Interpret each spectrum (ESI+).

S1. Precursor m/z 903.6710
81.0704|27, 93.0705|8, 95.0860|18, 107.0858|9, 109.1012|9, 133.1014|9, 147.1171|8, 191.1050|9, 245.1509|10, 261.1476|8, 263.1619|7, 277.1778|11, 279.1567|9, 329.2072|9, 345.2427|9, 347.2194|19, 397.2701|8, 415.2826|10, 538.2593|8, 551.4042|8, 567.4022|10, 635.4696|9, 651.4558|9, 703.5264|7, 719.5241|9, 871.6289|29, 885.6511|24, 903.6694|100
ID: By mass alone: 109.1012 C8H13+, 107.0858 C8H11+, 95.0860 C7H11+, 93.0705 C7H9+, 81.0704 C6H9+. RT = 8.2 min

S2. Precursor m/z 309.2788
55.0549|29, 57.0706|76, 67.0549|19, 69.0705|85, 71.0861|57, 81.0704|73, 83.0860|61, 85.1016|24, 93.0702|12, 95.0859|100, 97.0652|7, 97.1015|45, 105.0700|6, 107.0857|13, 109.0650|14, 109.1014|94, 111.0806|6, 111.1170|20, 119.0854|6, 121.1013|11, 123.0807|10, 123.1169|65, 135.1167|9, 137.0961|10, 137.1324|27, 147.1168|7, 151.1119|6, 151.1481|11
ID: By mass alone: 151.1481 C11H19+, 151.1119 C10H15O+, 137.1324 C10H17+, 137.0961 C9H13O+, 123.1169 C9H15+, 123.0807 C8H11O+, 111.1170 C8H15+, 111.0806 C7H11O+, 109.1014 C8H13+, 109.0650 C7H9O+, 107.0857 C8H11+, 105.0700 C8H9+, 97.1015 C7H13+, 97.0652 C6H9O+, 95.0859 C7H11+, 93.0702 C7H9+, 85.1016 C6H13+, 83.0860 C6H11+, 81.0704 C6H9+, 71.0861 C5H11+. RT = 7.9 min

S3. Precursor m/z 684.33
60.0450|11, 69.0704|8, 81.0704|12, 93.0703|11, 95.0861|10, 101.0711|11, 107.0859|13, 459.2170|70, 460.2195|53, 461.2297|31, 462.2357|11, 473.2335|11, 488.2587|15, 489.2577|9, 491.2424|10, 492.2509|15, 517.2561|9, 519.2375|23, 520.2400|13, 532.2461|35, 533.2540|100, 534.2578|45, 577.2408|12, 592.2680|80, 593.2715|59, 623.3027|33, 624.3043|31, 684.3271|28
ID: By mass alone: 107.0859 C8H11+, 101.0711 C4H9N2O+, 95.0861 C7H11+, 93.0703 C7H9+, 81.0704 C6H9+, 69.0704 C5H9+. RT = 8.4 min

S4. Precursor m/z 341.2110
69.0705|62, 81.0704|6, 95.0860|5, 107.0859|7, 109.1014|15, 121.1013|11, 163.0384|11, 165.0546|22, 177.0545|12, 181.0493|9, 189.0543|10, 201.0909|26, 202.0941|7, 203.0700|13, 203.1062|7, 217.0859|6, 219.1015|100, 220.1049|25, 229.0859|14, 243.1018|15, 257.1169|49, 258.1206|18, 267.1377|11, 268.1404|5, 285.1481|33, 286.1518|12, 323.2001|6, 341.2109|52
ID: By mass alone: 109.1014 C8H13+, 107.0859 C8H11+, 95.0860 C7H11+, 81.0704 C6H9+. RT = 5.8 min

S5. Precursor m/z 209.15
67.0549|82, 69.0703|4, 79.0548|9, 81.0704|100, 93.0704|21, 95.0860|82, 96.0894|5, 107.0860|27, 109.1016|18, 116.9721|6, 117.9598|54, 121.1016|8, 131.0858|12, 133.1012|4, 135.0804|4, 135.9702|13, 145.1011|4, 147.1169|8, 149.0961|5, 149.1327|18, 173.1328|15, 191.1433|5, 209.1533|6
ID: Unassigned. RT = 5.7 min

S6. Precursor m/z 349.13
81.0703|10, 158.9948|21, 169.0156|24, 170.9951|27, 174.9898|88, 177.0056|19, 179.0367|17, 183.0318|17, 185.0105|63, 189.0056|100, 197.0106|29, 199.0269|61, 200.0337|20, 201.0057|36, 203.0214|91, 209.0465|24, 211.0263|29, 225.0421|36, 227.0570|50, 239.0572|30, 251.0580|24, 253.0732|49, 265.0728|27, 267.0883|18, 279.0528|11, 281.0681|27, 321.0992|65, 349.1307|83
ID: By mass alone: 81.0703 C6H9+. RT = 5.1 min

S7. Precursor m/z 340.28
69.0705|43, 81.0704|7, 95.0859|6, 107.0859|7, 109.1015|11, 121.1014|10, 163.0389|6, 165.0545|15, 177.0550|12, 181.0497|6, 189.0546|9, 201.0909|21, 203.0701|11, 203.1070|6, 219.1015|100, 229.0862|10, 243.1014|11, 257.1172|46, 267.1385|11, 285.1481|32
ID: By mass alone: 109.1015 C8H13+, 107.0859 C8H11+, 95.0859 C7H11+, 81.0704 C6H9+. RT = 5.8 min

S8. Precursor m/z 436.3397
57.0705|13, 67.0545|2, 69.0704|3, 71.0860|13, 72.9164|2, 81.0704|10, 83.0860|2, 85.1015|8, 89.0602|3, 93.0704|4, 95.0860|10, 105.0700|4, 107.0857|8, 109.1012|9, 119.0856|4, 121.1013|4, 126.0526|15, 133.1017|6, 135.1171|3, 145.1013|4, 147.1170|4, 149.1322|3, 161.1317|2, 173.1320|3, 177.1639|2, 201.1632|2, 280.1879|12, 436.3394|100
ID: By mass alone: 119.0856 C9H11+, 109.1012 C8H13+, 107.0857 C8H11+, 105.0700 C8H9+, 95.0860 C7H11+, 93.0704 C7H9+, 89.0602 C4H9O2+, 85.1015 C6H13+, 83.0860 C6H11+, 81.0704 C6H9+, 71.0860 C5H11+, 69.0704 C5H9+, 67.0545 C5H7+. RT = 7.3 min

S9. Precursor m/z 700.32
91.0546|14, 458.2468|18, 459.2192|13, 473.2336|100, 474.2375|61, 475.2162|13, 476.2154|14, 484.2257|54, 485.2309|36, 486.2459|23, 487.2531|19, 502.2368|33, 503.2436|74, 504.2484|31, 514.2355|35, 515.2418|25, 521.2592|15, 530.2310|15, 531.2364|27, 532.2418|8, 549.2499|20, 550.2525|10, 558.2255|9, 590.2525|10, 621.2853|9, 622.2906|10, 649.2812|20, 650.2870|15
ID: By mass alone: 91.0546 C7H7+. RT = 8.3 min

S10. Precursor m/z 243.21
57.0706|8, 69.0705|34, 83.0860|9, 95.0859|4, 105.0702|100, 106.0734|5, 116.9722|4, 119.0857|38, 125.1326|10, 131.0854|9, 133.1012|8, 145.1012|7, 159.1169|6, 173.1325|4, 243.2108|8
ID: By mass alone: 159.1169 C12H15+, 131.0854 C10H11+, 125.1326 C9H17+, 119.0857 C9H11+, 105.0702 C8H9+, 83.0860 C6H11+. RT = 7.0 min

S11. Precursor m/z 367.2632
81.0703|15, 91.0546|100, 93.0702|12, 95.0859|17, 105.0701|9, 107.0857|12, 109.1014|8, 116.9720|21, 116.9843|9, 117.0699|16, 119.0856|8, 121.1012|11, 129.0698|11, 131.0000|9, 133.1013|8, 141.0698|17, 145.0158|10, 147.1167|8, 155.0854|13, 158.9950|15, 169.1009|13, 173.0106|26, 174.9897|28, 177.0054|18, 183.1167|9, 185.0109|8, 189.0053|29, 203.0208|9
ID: By mass alone: 169.1009 C13H13+, 155.0854 C12H11+, 141.0698 C11H9+, 129.0698 C10H9+, 119.0856 C9H11+, 117.0699 C9H9+, 109.1014 C8H13+, 107.0857 C8H11+, 105.0701 C8H9+, 95.0859 C7H11+, 93.0702 C7H9+, 91.0546 C7H7+, 81.0703 C6H9+. RT = 7.0 min

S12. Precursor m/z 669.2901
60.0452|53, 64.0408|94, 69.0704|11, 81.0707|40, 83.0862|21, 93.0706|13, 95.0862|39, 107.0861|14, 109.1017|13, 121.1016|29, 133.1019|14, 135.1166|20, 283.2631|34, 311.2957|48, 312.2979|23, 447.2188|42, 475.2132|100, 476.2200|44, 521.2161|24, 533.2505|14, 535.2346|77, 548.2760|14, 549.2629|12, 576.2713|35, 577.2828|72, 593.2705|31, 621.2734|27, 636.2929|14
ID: By mass alone: 109.1017 C8H13+, 107.0861 C8H11+, 69.0704 C5H9+. RT = 8.3 min

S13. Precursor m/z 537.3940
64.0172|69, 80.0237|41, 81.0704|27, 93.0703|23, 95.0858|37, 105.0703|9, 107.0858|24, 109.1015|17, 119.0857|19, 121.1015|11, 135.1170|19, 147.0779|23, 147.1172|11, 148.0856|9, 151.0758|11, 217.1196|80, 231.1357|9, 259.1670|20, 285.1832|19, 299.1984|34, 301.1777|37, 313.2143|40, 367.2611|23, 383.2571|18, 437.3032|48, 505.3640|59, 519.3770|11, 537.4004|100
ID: By mass alone: 151.0758 C9H11O2+, 119.0857 C9H11+, 109.1015 C8H13+, 107.0858 C8H11+, 105.0703 C8H9+, 95.0858 C7H11+, 93.0703 C7H9+, 81.0704 C6H9+. RT = 7.8 min

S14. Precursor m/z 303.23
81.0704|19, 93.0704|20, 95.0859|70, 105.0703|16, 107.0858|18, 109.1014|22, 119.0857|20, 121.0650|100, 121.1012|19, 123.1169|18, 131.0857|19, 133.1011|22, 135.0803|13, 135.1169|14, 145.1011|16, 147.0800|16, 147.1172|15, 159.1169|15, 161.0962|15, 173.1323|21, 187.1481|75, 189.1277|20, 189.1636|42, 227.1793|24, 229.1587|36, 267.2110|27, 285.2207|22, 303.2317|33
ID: By mass alone: 173.1323 C13H17+, 159.1169 C12H15+, 135.0803 C9H11O+, 131.0857 C10H11+, 123.1169 C9H15+, 119.0857 C9H11+, 109.1014 C8H13+, 107.0858 C8H11+, 95.0859 C7H11+, 93.0704 C7H9+, 81.0704 C6H9+. RT = 5.3 min

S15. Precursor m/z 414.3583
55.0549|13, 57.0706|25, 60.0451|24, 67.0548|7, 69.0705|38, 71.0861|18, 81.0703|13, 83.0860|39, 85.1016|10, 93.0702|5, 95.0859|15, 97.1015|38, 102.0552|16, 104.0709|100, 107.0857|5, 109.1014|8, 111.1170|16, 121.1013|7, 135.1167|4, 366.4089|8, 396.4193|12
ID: By mass alone: 111.1170 C8H15+, 109.1014 C8H13+, 104.0709 C4H10NO2+, 102.0552 C4H8NO2+, 97.1015 C7H13+, 95.0859 C7H11+, 85.1016 C6H13+, 83.0860 C6H11+, 81.0703 C6H9+, 67.0548 C5H7+. RT = 7.3 min

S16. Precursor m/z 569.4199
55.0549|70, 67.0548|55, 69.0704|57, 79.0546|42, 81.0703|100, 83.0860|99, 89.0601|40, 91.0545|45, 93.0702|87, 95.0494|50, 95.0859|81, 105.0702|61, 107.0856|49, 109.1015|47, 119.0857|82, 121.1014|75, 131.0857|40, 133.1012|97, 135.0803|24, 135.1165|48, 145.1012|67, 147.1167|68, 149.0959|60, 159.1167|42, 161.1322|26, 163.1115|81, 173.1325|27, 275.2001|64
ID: By mass alone: 173.1325 C13H17+, 163.1115 C11H15O+, 161.1322 C12H17+, 159.1167 C12H15+, 149.0959 C10H13O+, 135.0803 C9H11O+, 131.0857 C10H11+, 119.0857 C9H11+, 109.1015 C8H13+, 107.0856 C8H11+, 105.0702 C8H9+, 95.0859 C7H11+, 95.0494 C6H7O+, 93.0702 C7H9+, 91.0545 C7H7+, 89.0601 C4H9O2+, 83.0860 C6H11+, 81.0703 C6H9+, 79.0546 C6H7+, 69.0704 C5H9+. RT = 7.6 min

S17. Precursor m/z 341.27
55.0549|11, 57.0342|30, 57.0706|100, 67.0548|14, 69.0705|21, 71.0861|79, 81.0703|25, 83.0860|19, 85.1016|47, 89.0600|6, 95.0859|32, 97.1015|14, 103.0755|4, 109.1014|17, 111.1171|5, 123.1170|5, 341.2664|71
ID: By mass alone: 123.1170 C9H15+, 109.1014 C8H13+, 97.1015 C7H13+, 95.0859 C7H11+, 89.0600 C4H9O2+, 85.1016 C6H13+, 83.0860 C6H11+, 81.0703 C6H9+, 71.0861 C5H11+, 69.0705 C5H9+. RT = 6.8 min

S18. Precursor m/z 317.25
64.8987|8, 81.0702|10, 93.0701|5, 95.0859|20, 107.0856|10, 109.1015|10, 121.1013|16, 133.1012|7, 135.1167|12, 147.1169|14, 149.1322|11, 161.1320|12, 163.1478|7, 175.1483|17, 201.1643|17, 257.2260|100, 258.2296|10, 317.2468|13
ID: By mass alone: 109.1015 C8H13+, 107.0856 C8H11+, 95.0859 C7H11+, 93.0701 C7H9+, 81.0702 C6H9+. RT = 6.0 min

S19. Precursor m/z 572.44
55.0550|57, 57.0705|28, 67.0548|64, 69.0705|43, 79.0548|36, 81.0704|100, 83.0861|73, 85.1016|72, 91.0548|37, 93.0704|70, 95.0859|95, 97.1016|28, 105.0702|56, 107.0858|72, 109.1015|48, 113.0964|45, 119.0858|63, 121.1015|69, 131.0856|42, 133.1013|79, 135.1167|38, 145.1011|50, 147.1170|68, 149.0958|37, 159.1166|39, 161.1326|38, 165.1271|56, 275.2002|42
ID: Ion formula probably C36H59O5+. What was isolated is the M+1 isotope of that ion. RT = 7.8 min

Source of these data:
Species: Euphorbiaceae
Mass spectrometer: Q-Exactive Plus
Preparation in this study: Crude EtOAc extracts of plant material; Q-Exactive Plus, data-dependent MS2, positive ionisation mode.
Extract: ethyl acetate
Method: Q-Exactive Plus, ddMS2, positive mode
Material: plant crude extract
Setting: New Caledonia
Dataset: New Caledonian Euphorbiaceae part1
